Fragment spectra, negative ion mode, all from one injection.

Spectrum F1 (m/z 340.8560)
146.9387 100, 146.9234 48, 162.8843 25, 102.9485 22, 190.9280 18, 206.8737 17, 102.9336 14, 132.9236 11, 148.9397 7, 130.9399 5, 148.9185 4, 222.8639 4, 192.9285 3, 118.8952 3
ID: Reads as inorganic or metal-containing ion. Confidence 0.80. RT 7.4 min. Collision energy 30.

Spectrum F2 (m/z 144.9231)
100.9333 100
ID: Reads as inorganic or metal-containing ion. This scan alone may not settle the call. Confidence 0.78. RT 7.5 min. Collision energy 30.

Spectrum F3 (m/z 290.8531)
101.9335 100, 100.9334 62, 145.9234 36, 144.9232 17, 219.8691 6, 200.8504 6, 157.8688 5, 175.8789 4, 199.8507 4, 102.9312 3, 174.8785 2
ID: Reads as inorganic or metal-containing ion. Confidence 0.80. RT 7.5 min. Collision energy 30.

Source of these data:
Organism or sample type: Mus musculus
Mass spectrometer: Thermo Orbitrap Exploris 120
Dose: 0 mg/kg
Treatment: saline control (gavage)
Extract: 80% methanol-water
Material: ileal contents
Strain: C57BL/6J
Time: 8 weeks
Project: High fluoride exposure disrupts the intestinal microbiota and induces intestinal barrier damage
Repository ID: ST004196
